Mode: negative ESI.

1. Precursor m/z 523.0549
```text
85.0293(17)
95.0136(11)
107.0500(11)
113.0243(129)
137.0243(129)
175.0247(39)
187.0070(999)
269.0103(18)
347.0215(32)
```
Small ions: 113.0243 C5H5O3-. Ranked ion formulas (unconfirmed): C22H19O13S- (score 0.12, explains 100%). Collision energy 30.

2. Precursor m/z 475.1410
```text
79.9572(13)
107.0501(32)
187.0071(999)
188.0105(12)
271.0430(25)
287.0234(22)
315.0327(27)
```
Ranked ion formulas (unconfirmed): C19H27N2O10S- (score 0.25, explains 100%). Collision energy 30.

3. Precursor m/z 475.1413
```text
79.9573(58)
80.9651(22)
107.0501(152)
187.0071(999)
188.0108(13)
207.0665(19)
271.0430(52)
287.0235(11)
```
Ranked ion formulas (unconfirmed): C19H27N2O10S- (score 0.17, explains 100%); C24H27O8S- (score 0.10, explains 100%). Collision energy 40.

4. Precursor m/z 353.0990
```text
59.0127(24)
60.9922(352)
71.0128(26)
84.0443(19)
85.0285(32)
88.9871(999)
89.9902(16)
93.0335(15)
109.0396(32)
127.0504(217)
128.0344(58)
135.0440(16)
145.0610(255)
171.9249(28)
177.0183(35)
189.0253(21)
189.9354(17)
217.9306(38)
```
Small ions: 145.0610 C5H9N2O3-. Ranked ion formulas (unconfirmed): C15H17N2O8- (score 0.32, explains 85%). Collision energy 50.

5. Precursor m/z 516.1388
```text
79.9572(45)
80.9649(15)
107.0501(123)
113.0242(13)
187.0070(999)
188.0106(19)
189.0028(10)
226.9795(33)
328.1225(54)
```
Ranked ion formulas (unconfirmed): C18H30NO14S- (score 0.48, explains 100%). Collision energy 40.

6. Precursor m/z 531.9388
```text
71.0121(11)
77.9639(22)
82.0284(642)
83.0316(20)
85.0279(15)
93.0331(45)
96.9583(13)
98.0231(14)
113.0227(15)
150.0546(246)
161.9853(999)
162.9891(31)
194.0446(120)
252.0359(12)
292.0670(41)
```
Likely inorganic or metal-containing ion. This scan alone may not settle the call. Collision energy 50.

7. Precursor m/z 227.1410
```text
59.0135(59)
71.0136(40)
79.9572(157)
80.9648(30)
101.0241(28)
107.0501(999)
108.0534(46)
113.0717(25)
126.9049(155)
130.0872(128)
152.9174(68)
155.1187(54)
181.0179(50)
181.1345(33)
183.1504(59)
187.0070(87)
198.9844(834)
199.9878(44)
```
Tentative composition C11H19N2O3-. Much of the strong signal is not assigned to this ion. Collision energy 40.

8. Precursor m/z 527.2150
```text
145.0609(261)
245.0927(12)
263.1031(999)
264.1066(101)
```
Tentative composition C26H31N4O8-. Collision energy 20.
Assigned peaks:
  145.0609 = C5H9N2O3-
  263.1031 = C13H15N2O4-

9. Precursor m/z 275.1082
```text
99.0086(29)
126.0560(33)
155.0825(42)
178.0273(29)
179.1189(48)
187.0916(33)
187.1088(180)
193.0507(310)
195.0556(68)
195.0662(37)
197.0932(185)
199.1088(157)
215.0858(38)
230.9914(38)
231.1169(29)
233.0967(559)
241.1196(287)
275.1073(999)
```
Neutral losses: H2S to 241.1196, C2H2O to 233.0967. Ranked ion formulas (unconfirmed): C11H19N2O4S- (score 0.77, explains 84%). If right, neutral C11H20N2O4S, [M-H]-. Assuming C11H19N2O4S-: peaks explained: 241.1196 C11H17N2O4-, 233.0967 C9H17N2O3S-, 231.1169 C10H19N2O2S-, 215.0858 C9H15N2O2S-, 199.1088 C9H15N2O3-, 197.0932 C9H13N2O3-, 195.0662 C10H11O4-, 187.1088 C8H15N2O3-, 187.0916 C8H15N2OS-, 179.1189 C10H15N2O-, 155.0825 C7H11N2O2-, 126.0560 C6H8NO2-, 99.0086 C4H3O3-. Collision energy 25.

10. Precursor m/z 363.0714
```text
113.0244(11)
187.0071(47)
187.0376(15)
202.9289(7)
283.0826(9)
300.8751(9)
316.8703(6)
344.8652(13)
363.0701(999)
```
Neutral losses: C6H8O6 to 187.0376. Small ions: 113.0244 C5H5O3-. Possible markers: 113.0244 (hexuronic acid or hexose fragment). Collision energy 15.

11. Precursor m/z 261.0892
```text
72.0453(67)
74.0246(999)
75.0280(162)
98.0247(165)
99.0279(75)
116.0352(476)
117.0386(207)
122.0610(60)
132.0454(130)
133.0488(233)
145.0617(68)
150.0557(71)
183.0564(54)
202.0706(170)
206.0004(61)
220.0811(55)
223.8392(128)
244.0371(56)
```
Ion C13H13N2O4-, likely [M-H]- of C13H14N2O4; structure open. Class: Carboxylic acids and derivatives. Collision energy 25.
Chance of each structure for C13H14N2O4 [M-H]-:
  2-acetamido-3-(5-hydroxy-1H-indol-3-yl)propanoic acid, CC(=O)NC(Cc1c[nH]c2ccc(O)cc12)C(=O)O, p=0.38
  CC(=O)NC(Cc1c[nH]c2cc(O)ccc12)C(=O)O, p=0.08
  not listed, p=0.54
Assigned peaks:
  72.0453 = C3H6NO-
  74.0246 = C2H4NO2-
  98.0247 = C4H4NO2-
  116.0352 = C4H6NO3-
  122.0610 = C7H8NO-
  132.0454 = C8H6NO-
  145.0617 = C5H9N2O3-
  150.0557 = C8H8NO2-
  183.0564 = C11H7N2O- loss of C2H6O3

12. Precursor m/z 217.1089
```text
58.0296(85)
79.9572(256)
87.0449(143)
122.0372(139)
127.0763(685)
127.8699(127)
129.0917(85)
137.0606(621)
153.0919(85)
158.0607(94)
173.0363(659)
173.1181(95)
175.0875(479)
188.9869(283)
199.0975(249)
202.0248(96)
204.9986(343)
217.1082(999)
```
Ion C10H17O5-, likely [M-H]- of C10H18O5; structure open. Collision energy 25.

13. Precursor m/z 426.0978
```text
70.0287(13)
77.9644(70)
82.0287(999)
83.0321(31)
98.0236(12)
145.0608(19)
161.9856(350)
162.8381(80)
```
Ranked ion formulas (unconfirmed): C17H20N3O8S- (score 0.48, explains 83%). Collision energy 50.

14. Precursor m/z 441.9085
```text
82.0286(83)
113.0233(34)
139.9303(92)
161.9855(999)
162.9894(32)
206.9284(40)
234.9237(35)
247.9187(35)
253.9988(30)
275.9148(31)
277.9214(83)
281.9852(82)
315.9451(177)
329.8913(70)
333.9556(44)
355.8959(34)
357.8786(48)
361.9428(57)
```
Likely inorganic or metal-containing ion. Collision energy 25.

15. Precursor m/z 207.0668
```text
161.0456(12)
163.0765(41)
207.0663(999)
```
Ion C11H11O4-, likely [M-H]- of C11H12O4; structure open. This scan alone may not settle the call. Collision energy 10.
Assigned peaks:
  163.0765 = C10H11O2- loss of CO2
  207.0663 = C11H11O4- (precursor)

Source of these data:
Source given for the study: Homo sapiens
Study: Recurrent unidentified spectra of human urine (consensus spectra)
